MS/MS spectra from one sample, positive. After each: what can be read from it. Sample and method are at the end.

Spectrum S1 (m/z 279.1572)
picco 81.070 int. 10 C6H9+
picco 95.086 int. 16 C7H11+
picco 105.070 int. 17 C8H9+
picco 107.086 int. 16 C8H11+
picco 109.101 int. 14 C8H13+
picco 119.086 int. 14 C9H11+
picco 121.101 int. 14
picco 123.080 int. 13
picco 133.101 int. 14 C10H13+
picco 139.075 int. 15 C8H11O2+
picco 145.101 int. 13 C11H13+
picco 147.117 int. 12 C11H15+
picco 149.096 int. 14 C10H13O+
picco 159.117 int. 17 C12H15+
picco 161.096 int. 11 C11H13O+
picco 163.075 int. 10
picco 163.112 int. 12 C11H15O+
picco 173.133 int. 14 C13H17+
picco 187.148 int. 11 C14H19+ loss of H5NaO4
picco 201.128 int. 10 C14H17O+ loss of H7NaO3
picco 215.143 int. 14
picco 219.058 int. 10
picco 219.138 int. 17 C14H19O2+ loss of H5NaO2
picco 233.154 int. 25
picco 261.112 int. 13
picco 261.148 int. 26
picco 261.186 int. 12
picco 279.157 int. 100 C14H24NaO4+ precursor
ID: Best ion formula, uncertain: C14H24NaO4+. A better scan would help confirm this. Confidence 0.70. It comes off at 8.5 min.

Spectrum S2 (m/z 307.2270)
picco 85.065 int. 41 C5H9O+
picco 93.070 int. 42 C7H9+
picco 95.086 int. 54 C7H11+
picco 105.070 int. 49 C8H9+
picco 107.086 int. 47 C8H11+
picco 109.101 int. 43 C8H13+
picco 119.086 int. 62 C9H11+
picco 121.101 int. 44
picco 123.081 int. 40
picco 133.101 int. 38 C10H13+
picco 145.101 int. 61 C11H13+
picco 147.117 int. 45 C11H15+
picco 155.107 int. 44 C9H15O2+
picco 159.117 int. 66 C12H15+
picco 161.133 int. 34 C12H17+
picco 171.117 int. 41
picco 173.133 int. 49 C13H17+
picco 185.132 int. 40
picco 187.148 int. 39 C14H19+
picco 205.123 int. 43 C13H17O2+
picco 231.138 int. 47
picco 243.174 int. 44 C17H23O+ loss of C2H8O2
picco 261.185 int. 54 C17H25O2+ loss of C2H6O
picco 271.169 int. 62
picco 271.205 int. 35 C19H27O+ loss of 2 H2O
picco 289.180 int. 100
picco 289.216 int. 48 C19H29O2+ loss of H2O
picco 307.225 int. 44 C19H31O3+ precursor
ID: Ion formula C19H31O3+; adduct and structure open. Confidence 1.00. It comes off at 8.5 min.

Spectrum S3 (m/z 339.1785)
picco 81.070 int. 20 C6H9+
picco 93.070 int. 19 C7H9+
picco 95.086 int. 24 C7H11+
picco 105.070 int. 16 C8H9+
picco 107.086 int. 31 C8H11+
picco 109.065 int. 19 C7H9O+
picco 109.101 int. 19 C8H13+
picco 111.044 int. 19 C6H7O2+
picco 119.085 int. 19 C9H11+
picco 121.102 int. 27
picco 123.042 int. 23 C5H8NaO2+
picco 123.080 int. 31
picco 133.101 int. 18 C10H13+
picco 137.058 int. 31 C6H10NaO2+
picco 139.075 int. 20 C8H11O2+
picco 145.101 int. 19 C11H13+
picco 149.096 int. 15 C10H13O+
picco 153.091 int. 15 C9H13O2+
picco 159.117 int. 18 C12H15+
picco 209.078 int. 46 C9H14NaO4+
picco 219.138 int. 16 C14H19O2+
picco 261.149 int. 23 C16H21O3+ loss of H7NaO3
picco 275.201 int. 24
picco 285.185 int. 16
picco 303.160 int. 22
picco 303.196 int. 28
picco 321.171 int. 19
picco 339.180 int. 100 C16H28NaO6+ precursor
ID: C16H28NaO6+; most likely C16H28O6 as [M+Na]+. No structure assigned. A better scan would help confirm this. Confidence 0.85. It comes off at 8.5 min.

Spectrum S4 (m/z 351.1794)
picco 81.070 int. 14 C6H9+
picco 93.070 int. 17 C7H9+
picco 95.049 int. 14 C6H7O+
picco 95.086 int. 21 C7H11+
picco 97.065 int. 16 C6H9O+
picco 107.086 int. 25 C8H11+
picco 109.065 int. 17 C7H9O+
picco 109.101 int. 18 C8H13+
picco 119.086 int. 18 C9H11+
picco 121.065 int. 14 C8H9O+
picco 121.101 int. 17
picco 123.042 int. 18 C5H8NaO2+
picco 123.080 int. 29
picco 133.102 int. 14 C10H13+
picco 145.101 int. 15 C11H13+
picco 149.096 int. 15 C10H13O+
picco 159.117 int. 18 C12H15+
picco 161.096 int. 14 C11H13O+
picco 235.094 int. 14 C11H16NaO4+
picco 273.149 int. 14 C17H21O3+ loss of H7NaO3
picco 291.159 int. 14 C17H23O4+ loss of H5NaO2
picco 293.137 int. 47 C14H22NaO5+ loss of C3H6O
picco 305.175 int. 23
picco 315.158 int. 19
picco 315.196 int. 19
picco 333.168 int. 24 C17H26NaO5+ loss of H2O
picco 333.207 int. 25
picco 351.177 int. 100 C17H28NaO6+ precursor
ID: Best ion formula, uncertain: C17H28NaO6+. A better scan would help confirm this. Confidence 0.66. It comes off at 8.6 min.

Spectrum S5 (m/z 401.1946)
picco 95.049 int. 6 C6H7O+
picco 95.086 int. 7 C7H11+
picco 97.065 int. 7 C6H9O+
picco 99.044 int. 5 C5H7O2+
picco 105.070 int. 4 C8H9+
picco 107.085 int. 7 C8H11+
picco 109.065 int. 5 C7H9O+
picco 109.101 int. 6 C8H13+
picco 111.081 int. 4 C7H11O+
picco 113.060 int. 4 C6H9O2+
picco 119.086 int. 6 C9H11+
picco 121.064 int. 5
picco 121.101 int. 4
picco 123.042 int. 23 C5H8NaO2+
picco 123.081 int. 7
picco 133.101 int. 4 C10H13+
picco 137.058 int. 11 C6H10NaO2+
picco 145.101 int. 5 C11H13+
picco 159.117 int. 5 C12H15+
picco 161.096 int. 6 C11H13O+
picco 187.112 int. 5 C13H15O+
picco 197.079 int. 7 C8H14NaO4+
picco 209.133 int. 4 C16H17+
picco 211.094 int. 7 C9H16NaO4+
picco 355.191 int. 5
picco 383.184 int. 8 C21H28NaO5+ loss of H2O
picco 383.222 int. 6
picco 401.193 int. 100 C21H30NaO6+ precursor
ID: C21H30NaO6+; most likely C21H30O6 as [M+Na]+. No structure assigned. Confidence 0.80. It comes off at 8.7 min.

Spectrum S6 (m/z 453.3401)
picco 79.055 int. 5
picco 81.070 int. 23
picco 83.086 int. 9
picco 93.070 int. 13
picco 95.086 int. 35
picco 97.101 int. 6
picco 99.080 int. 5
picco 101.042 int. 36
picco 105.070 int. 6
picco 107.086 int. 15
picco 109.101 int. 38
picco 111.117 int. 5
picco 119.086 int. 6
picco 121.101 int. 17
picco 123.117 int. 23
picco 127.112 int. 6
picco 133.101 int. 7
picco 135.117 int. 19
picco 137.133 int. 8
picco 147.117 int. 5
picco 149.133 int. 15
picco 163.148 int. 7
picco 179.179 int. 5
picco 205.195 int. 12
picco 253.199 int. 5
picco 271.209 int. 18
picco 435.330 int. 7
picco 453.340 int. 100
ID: Formula candidates: C27H49O3S+ 0.75. If C27H49O3S+: fragment formulas: 435.330 C27H47O2S+, 271.209 C16H31OS+, 253.199 C16H29S+, 205.195 C15H25+, 179.179 C13H23+, 163.148 C12H19+, 149.133 C11H17+, 147.117 C11H15+, 137.133 C10H17+, 135.117 C10H15+, 133.101 C10H13+, 127.112 C8H15O+, 123.117 C9H15+, 119.086 C9H11+, 111.117 C8H15+, 109.101 C8H13+, 107.086 C8H11+, 105.070 C8H9+, 101.042 C5H9S+, 99.080 C6H11O+, 97.101 C7H13+, 95.086 C7H11+, 93.070 C7H9+, 83.086 C6H11+, 81.070 C6H9+, 79.055 C6H7+. Mass differences fit H2O to 435.330. It comes off at 8.7 min.

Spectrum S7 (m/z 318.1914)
picco 81.070 int. 21 C6H9+
picco 93.070 int. 10 C7H9+
picco 95.049 int. 33 C6H7O+
picco 95.086 int. 41 C7H11+
picco 97.065 int. 100 C6H9O+
picco 99.044 int. 50 C5H7O2+
picco 99.081 int. 11 C6H11O+
picco 101.060 int. 61 C5H9O2+
picco 107.086 int. 13 C8H11+
picco 109.065 int. 42 C7H9O+
picco 109.101 int. 22 C8H13+
picco 111.081 int. 28 C7H11O+
picco 113.060 int. 69 C6H9O2+
picco 115.076 int. 23 C6H11O2+
picco 121.101 int. 23
picco 123.081 int. 51
picco 137.096 int. 24 C9H13O+
picco 155.107 int. 25 C9H15O2+
picco 165.091 int. 16 C10H13O2+
picco 169.086 int. 31 C9H13O3+
picco 207.102 int. 11 C12H15O3+
picco 225.112 int. 11 C12H17O4+ loss of C3H11NO2
picco 255.138 int. 12
picco 277.141 int. 11
picco 283.169 int. 33
picco 300.200 int. 12
picco 301.144 int. 17
picco 301.179 int. 12
ID: C15H28NO6+; most likely C15H24O6 as [M+NH4]+. No structure assigned. Confidence 0.90. It comes off at 8.7 min.

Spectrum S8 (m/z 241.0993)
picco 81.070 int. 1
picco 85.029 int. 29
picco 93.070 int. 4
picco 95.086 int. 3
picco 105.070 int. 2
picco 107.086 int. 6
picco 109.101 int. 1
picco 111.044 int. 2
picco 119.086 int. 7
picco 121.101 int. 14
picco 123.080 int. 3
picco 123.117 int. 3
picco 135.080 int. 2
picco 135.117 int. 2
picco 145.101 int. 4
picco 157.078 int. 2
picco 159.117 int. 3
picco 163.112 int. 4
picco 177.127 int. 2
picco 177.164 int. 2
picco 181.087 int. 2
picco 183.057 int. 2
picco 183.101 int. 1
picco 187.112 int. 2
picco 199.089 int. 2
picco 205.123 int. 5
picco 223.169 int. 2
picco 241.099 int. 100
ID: Formula candidates: C13H18ClO2+ 0.30; C12H18O3P+ 0.19. Mass differences fit HCl to 205.123. By mass alone: 163.112 C11H15O+, 159.117 C12H15+, 145.101 C11H13+, 135.117 C10H15+, 135.080 C9H11O+, 123.117 C9H15+, 119.086 C9H11+, 111.044 C6H7O2+, 107.086 C8H11+, 105.070 C8H9+, 95.086 C7H11+, 93.070 C7H9+, 85.029 C4H5O2+, 81.070 C6H9+. It comes off at 8.7 min.

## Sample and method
Source given for the study: environmental samples
Instrument: Q Exactive
Study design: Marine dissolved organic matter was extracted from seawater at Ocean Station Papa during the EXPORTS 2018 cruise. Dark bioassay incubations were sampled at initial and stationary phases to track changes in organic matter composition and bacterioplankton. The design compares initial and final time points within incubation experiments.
Setting: dark incubation experiment
Material: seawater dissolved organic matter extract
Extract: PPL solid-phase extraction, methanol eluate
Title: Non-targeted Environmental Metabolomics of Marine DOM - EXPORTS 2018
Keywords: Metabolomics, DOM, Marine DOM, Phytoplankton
